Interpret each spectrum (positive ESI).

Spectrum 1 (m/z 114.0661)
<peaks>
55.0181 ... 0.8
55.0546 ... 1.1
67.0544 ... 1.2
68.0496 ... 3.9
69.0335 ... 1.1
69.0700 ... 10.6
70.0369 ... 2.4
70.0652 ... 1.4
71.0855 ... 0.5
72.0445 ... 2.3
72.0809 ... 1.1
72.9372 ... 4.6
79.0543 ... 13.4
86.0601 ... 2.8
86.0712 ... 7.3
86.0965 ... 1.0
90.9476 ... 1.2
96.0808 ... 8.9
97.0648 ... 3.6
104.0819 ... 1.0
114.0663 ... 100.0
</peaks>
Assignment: Ion formula C4H8N3O+; adduct and structure open. RT 1 s.

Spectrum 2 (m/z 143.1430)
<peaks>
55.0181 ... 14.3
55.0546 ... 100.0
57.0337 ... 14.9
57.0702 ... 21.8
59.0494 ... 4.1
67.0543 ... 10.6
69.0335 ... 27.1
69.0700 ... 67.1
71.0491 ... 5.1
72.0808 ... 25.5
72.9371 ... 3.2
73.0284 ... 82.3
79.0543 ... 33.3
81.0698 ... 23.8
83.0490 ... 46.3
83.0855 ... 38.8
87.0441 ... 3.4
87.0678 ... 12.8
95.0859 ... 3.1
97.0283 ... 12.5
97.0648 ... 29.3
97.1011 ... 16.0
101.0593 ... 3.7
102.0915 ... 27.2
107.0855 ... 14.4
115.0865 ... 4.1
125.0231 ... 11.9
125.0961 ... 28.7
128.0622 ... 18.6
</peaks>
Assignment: Ion C9H19O+, likely [M+H]+ of C9H18O; structure open. RT 2 s.

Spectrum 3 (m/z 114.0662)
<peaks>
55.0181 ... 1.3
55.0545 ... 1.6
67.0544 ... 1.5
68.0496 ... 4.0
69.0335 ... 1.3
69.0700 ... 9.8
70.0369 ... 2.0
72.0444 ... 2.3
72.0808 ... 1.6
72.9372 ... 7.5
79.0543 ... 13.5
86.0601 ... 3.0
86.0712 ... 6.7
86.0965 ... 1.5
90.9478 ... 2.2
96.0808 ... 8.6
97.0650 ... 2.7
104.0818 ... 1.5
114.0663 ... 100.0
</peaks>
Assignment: Ion formula C4H8N3O+; adduct and structure open. RT 12 s.

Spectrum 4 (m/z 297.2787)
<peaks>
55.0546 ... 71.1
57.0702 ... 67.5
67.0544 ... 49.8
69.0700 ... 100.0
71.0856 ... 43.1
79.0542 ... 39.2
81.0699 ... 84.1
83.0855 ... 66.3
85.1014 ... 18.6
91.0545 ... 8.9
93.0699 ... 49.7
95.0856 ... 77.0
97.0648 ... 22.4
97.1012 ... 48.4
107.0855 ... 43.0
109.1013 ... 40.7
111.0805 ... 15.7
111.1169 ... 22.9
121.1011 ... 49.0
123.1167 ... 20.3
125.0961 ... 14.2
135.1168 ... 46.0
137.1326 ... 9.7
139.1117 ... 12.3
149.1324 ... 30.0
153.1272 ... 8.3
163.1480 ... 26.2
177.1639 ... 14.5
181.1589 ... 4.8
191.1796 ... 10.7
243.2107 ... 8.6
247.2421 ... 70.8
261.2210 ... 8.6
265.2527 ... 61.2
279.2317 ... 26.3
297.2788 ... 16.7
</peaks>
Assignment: A weak lead: FA 18:1 methyl ester, C19H36O2, [M+H]+. RT 13 s.
Peak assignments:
m/z 297.2788 C19H37O2+ precursor
m/z 265.2527 C18H33O+ (loss of CH4O)
m/z 247.2421 C18H31+ (loss of CH6O2)
m/z 181.1589 C12H21O+
m/z 163.1480 C12H19+
m/z 153.1272 C10H17O+
m/z 149.1324 C11H17+
m/z 139.1117 C9H15O+
m/z 137.1326 C10H17+
m/z 135.1168 C10H15+
m/z 125.0961 C8H13O+
m/z 123.1167 C9H15+
m/z 121.1011 C9H13+
m/z 111.1169 C8H15+
m/z 111.0805 C7H11O+
m/z 109.1013 C8H13+
m/z 107.0855 C8H11+
m/z 97.1012 C7H13+
m/z 97.0648 C6H9O+
m/z 95.0856 C7H11+
m/z 93.0699 C7H9+
m/z 91.0545 C7H7+
m/z 85.1014 C6H13+
m/z 83.0855 C6H11+
m/z 81.0699 C6H9+
m/z 79.0542 C6H7+
m/z 71.0856 C5H11+
m/z 69.0700 C5H9+
m/z 67.0544 C5H7+
m/z 57.0702 C4H9+
m/z 55.0546 C4H7+

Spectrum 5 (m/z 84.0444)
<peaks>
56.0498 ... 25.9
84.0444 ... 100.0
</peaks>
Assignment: Ion C4H6NO+, likely [M+H]+ of C4H5NO; structure open. RT 14 s.
Peak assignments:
m/z 84.0444 C4H6NO+ precursor
m/z 56.0498 C3H6N+ (loss of CO)

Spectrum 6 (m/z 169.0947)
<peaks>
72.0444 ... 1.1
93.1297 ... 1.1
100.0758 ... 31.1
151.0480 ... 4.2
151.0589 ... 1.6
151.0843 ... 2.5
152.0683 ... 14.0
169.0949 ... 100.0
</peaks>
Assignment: Ion C6H14N2NaO2+, likely [M+Na]+ of C6H14N2O2; structure open. RT 17 s.
Peak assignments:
m/z 169.0949 C6H14N2NaO2+ precursor
m/z 152.0683 C6H11NNaO2+ (loss of NH3)
m/z 151.0843 C6H12N2NaO+ (loss of H2O)
m/z 100.0758 C5H10NO+ (loss of CH4NNaO)

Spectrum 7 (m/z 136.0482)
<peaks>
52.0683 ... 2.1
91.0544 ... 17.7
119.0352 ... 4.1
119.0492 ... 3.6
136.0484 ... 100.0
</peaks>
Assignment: Ion formula C4H7N3NaO+; adduct and structure open. Another ion of the same compound would help confirm this. RT 19 s.

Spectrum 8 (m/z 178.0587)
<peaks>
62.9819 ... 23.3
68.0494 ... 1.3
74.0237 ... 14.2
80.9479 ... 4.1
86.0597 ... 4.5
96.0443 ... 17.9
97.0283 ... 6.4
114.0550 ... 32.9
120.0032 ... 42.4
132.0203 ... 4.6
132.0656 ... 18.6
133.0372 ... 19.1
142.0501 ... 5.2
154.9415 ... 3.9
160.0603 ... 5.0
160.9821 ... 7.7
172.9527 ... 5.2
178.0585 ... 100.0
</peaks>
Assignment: Ion formula C6H9N3NaO2+; adduct and structure open. This scan alone may not settle the call. RT 20 s.

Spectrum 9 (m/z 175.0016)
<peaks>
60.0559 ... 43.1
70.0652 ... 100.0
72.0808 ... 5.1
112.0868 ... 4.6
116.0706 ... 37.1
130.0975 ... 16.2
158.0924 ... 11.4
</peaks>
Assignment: Formula: undetermined. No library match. RT 21 s.

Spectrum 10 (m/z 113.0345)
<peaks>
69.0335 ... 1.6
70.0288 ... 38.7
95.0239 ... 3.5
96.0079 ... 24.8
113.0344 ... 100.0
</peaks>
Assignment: [M+H]+ of C4H4N2O2, probably Uracil, O=c1cc[nH]c(=O)[nH]1. Class: Diazines. RT 23 s.
Candidates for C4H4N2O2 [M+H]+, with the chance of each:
Uracil, O=c1cc[nH]c(=O)[nH]1 80%
not listed 20%
Peak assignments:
m/z 113.0344 C4H5N2O2+ precursor
m/z 96.0079 C4H2NO2+ (loss of NH3)
m/z 95.0239 C4H3N2O+ (loss of H2O)
m/z 70.0288 C3H4NO+ (loss of HNCO)

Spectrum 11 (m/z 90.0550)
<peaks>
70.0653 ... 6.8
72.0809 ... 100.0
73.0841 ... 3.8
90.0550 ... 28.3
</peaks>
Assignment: Ion formula C3H8NO2+; adduct and structure open. Some main peaks are unassigned, so the spectrum may be mixed. RT 24 s.

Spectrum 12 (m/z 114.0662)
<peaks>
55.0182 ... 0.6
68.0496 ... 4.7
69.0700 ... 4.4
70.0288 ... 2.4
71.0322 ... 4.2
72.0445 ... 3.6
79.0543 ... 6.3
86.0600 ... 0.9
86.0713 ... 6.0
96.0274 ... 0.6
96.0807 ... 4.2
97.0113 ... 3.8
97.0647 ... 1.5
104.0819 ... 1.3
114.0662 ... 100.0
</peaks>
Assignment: Ion formula C4H8N3O+; adduct and structure open. RT 24 s.

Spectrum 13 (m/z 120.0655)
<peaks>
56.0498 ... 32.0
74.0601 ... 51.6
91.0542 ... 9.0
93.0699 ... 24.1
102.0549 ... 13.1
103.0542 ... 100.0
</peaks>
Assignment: Ion formula C4H10NO3+; adduct and structure open. RT 24 s.

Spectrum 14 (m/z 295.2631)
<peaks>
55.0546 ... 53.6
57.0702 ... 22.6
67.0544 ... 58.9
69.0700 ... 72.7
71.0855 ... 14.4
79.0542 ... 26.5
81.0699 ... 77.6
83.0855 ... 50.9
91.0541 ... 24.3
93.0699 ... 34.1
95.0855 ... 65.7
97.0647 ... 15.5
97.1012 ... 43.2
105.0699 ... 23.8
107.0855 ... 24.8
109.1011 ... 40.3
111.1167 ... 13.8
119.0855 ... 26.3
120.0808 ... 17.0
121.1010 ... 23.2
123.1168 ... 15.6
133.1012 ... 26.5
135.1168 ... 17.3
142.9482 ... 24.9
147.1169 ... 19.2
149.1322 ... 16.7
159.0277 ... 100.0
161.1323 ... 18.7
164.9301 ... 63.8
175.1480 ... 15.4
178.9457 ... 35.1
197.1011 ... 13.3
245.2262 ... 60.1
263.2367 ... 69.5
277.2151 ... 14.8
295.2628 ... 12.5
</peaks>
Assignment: Precursor loses CH4O to 263.2367. Low-mass fragments fit 149.1322 C11H17+, 135.1168 C10H15+, 123.1168 C9H15+, 121.1010 C9H13+, 111.1167 C8H15+, 109.1011 C8H13+, 107.0855 C8H11+, 97.1012 C7H13+, 97.0647 C6H9O+, 95.0855 C7H11+, 93.0699 C7H9+, 91.0541 C7H7+, 83.0855 C6H11+, 81.0699 C6H9+, 79.0542 C6H7+, 71.0855 C5H11+, 69.0700 C5H9+, 67.0544 C5H7+, 57.0702 C4H9+, 55.0546 C4H7+. Formula: undetermined. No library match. RT 30 s.

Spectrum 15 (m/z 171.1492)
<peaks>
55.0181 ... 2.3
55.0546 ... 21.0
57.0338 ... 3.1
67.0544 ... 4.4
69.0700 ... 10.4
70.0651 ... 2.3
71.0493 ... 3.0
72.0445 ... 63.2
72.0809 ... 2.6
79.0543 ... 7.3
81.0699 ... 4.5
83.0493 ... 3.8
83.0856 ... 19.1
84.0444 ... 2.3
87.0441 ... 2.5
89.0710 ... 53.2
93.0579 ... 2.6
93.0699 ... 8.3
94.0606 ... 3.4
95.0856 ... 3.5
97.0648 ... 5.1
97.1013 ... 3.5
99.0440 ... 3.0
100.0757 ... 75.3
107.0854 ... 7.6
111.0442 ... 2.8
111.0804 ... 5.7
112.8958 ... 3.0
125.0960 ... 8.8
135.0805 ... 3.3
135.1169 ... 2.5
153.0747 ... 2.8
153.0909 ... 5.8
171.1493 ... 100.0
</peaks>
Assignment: Tentatively 3-Cyclohexyl-1,1-dimethylurea, CN(C)C(=O)NC1CCCCC1 or a related isomer (C9H18N2O, [M+H]+). RT 31 s.
Candidates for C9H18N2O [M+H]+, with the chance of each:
3-Cyclohexyl-1,1-dimethylurea, CN(C)C(=O)NC1CCCCC1 43%
not listed 57%
Peak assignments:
m/z 171.1493 C9H19N2O+ precursor
m/z 125.0960 C8H13O+ (loss of CH6N2)
m/z 111.0804 C7H11O+ (loss of C2H8N2)
m/z 107.0854 C8H11+ (loss of CH8N2O)
m/z 100.0757 C5H10NO+ (loss of C4H9N)
m/z 97.1013 C7H13+ (loss of C2H6N2O)
m/z 97.0648 C6H9O+ (loss of C3H10N2)
m/z 95.0856 C7H11+ (loss of C2H8N2O)
m/z 93.0699 C7H9+ (loss of C2H10N2O)
m/z 89.0710 C3H9N2O+ (loss of C6H10)
m/z 83.0856 C6H11+ (loss of C3H8N2O)
m/z 83.0493 C5H7O+ (loss of C4H12N2)
m/z 81.0699 C6H9+ (loss of C3H10N2O)
m/z 79.0543 C6H7+ (loss of C3H12N2O)
m/z 72.0445 C3H6NO+ (loss of C6H13N)
m/z 69.0700 C5H9+
m/z 67.0544 C5H7+
m/z 57.0338 C3H5O+
m/z 55.0546 C4H7+

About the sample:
Species: Mus musculus
Mass spectrometer: Q Exactive
Preparation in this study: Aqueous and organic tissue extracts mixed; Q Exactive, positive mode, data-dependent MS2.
Method: Q Exactive, positive mode, ddMS2
Material: oesophagus tissue
Extract: aqueous and organic extracts mixed
Data set: Mice GIMap Oesophagus Positive
Accession: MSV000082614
